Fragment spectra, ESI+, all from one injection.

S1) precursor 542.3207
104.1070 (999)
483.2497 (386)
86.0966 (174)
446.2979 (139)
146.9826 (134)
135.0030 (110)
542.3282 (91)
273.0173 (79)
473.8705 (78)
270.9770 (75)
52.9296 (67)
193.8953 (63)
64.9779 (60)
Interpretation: Fragment formulas: 483.2497 C23H41NaO7P+, 146.9826 C2H5NaO4P+, 104.1070 C5H14NO+, 86.0966 C5H12N+. Ion C26H50NNaO7P+, likely [M+Na]+ of C26H50NO7P; structure open. Likely class: Glycerophospholipids. Retention 7.6 min.

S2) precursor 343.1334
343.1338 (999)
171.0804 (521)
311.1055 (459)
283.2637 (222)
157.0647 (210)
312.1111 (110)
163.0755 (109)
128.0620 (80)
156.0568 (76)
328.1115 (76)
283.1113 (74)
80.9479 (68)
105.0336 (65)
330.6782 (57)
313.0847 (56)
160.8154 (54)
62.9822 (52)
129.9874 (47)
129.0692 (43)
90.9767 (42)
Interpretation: Fragments: 311.1055 C22H15O2+, 171.0804 C12H11O+, 163.0755 C10H11O2+, 157.0647 C11H9O+. Best ion formula, uncertain: C23H19O3+. Retention 7.3 min.

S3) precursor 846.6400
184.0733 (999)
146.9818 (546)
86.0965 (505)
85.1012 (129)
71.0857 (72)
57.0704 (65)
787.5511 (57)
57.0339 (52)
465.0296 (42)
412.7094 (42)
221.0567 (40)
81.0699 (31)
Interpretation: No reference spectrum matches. No confident formula. Low-mass fragments fit 86.0965 C5H12N+, 85.1012 C6H13+, 71.0857 C5H11+. Retention 8.8 min.

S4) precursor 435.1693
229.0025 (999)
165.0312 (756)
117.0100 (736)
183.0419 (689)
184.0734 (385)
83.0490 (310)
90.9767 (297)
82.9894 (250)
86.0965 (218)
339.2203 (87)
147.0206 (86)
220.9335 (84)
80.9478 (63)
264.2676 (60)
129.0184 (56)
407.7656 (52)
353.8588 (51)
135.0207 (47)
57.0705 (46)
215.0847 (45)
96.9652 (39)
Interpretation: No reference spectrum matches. No confident formula. Low-mass fragments fit 129.0184 C5H5O4+, 86.0965 C5H12N+, 83.0490 C5H7O+. Retention 7.3 min.

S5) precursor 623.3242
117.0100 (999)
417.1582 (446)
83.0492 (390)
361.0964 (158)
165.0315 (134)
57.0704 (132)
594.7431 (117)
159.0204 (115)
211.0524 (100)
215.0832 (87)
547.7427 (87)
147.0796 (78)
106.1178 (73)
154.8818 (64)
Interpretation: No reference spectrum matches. Ranked ion formulas (unconfirmed): C33H53O7P2+, score 0.14. Low-mass fragments fit 83.0492 C5H7O+, 57.0704 C4H9+. Retention 9.0 min.

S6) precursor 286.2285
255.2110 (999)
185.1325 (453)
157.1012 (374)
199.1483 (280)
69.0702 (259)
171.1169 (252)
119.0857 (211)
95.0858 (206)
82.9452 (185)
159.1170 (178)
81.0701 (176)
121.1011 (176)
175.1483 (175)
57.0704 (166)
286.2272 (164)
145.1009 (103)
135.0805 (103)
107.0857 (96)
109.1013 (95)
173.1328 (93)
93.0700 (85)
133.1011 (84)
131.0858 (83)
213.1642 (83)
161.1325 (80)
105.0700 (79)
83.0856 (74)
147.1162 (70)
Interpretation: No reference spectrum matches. No confident formula. Low-mass fragments fit 171.1169 C13H15+, 157.1012 C12H13+, 69.0702 C5H9+. Retention 7.8 min.

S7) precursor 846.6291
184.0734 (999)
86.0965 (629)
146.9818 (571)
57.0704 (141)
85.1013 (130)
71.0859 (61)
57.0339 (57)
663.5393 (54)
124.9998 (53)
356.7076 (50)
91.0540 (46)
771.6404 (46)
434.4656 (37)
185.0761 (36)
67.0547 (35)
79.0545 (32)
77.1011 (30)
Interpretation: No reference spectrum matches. No confident formula. Low-mass fragments fit 86.0965 C5H12N+, 85.1013 C6H13+, 57.0704 C4H9+. Retention 8.3 min.

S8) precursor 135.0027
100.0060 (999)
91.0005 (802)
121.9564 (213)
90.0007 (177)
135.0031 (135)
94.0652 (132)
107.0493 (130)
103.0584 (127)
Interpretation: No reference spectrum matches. No confident formula. Retention 8.5 min.

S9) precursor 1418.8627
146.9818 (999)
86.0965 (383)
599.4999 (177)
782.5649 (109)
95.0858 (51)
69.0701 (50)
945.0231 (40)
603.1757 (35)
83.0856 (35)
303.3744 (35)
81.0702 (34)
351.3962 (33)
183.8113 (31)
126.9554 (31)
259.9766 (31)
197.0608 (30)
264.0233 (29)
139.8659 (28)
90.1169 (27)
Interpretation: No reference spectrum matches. No confident formula. Low-mass fragments fit 95.0858 C7H11+, 86.0965 C5H12N+. Retention 8.1 min.

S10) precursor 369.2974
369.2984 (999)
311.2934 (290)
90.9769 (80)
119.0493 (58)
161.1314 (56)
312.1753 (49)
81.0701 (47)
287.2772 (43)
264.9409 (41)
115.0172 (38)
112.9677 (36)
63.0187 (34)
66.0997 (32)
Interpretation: Best ion formula, uncertain: C20H42NaO4+. Another ion of the same compound would help confirm this. Retention 8.0 min.

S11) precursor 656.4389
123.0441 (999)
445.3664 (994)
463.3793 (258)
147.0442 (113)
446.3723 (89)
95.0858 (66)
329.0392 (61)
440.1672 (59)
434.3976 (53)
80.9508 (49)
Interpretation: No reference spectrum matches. No confident formula. Low-mass fragments fit 123.0441 C7H7O2+, 95.0858 C7H11+. Retention 7.6 min.

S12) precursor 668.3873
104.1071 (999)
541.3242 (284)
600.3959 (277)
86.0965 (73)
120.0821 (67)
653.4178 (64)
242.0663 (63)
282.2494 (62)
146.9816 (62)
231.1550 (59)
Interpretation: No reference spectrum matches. No confident formula. Low-mass fragments fit 104.1071 C5H14NO+, 86.0965 C5H12N+. Retention 7.7 min.

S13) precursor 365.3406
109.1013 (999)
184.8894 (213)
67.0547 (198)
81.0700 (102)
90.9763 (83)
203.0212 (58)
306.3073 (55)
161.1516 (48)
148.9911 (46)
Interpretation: Peaks explained: 109.1013 C8H13+, 81.0700 C6H9+, 67.0547 C5H7+. Best ion formula, uncertain: C24H45O2+. Retention 8.5 min.

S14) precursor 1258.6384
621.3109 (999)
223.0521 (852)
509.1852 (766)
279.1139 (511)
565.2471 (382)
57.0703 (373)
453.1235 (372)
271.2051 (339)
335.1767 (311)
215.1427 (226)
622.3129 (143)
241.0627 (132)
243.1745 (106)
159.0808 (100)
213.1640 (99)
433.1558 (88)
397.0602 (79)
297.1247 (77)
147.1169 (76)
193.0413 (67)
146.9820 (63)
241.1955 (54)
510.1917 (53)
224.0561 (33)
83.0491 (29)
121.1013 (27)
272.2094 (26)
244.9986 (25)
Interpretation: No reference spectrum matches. No confident formula. Low-mass fragments fit 147.1169 C11H15+, 57.0703 C4H9+. Retention 9.1 min.

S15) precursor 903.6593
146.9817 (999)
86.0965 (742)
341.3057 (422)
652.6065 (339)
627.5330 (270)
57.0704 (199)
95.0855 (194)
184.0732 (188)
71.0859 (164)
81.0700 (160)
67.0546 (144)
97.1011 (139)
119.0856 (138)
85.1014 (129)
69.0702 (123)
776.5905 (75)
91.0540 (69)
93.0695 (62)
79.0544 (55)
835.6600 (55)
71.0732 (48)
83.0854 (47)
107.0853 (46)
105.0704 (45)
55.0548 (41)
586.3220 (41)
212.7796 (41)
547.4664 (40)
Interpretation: Best ion formula, uncertain: C52H92N2O8P+. Another ion of the same compound would help confirm this. Retention 8.2 min.

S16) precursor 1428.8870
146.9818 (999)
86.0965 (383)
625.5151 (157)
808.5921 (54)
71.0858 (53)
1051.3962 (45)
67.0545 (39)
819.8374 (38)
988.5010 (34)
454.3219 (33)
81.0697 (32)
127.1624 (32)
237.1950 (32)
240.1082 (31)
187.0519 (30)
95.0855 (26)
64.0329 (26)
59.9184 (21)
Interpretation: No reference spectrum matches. No confident formula. Low-mass fragments fit 86.0965 C5H12N+, 71.0858 C5H11+. Retention 9.1 min.

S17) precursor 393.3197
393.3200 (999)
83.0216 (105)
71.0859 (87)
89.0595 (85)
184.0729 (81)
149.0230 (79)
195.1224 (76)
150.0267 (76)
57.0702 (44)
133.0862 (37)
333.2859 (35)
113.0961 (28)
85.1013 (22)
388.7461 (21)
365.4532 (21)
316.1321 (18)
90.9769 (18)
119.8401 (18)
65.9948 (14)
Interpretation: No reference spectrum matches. No confident formula. Low-mass fragments fit 89.0595 C4H9O2+, 71.0859 C5H11+, 57.0702 C4H9+. Retention 7.4 min.
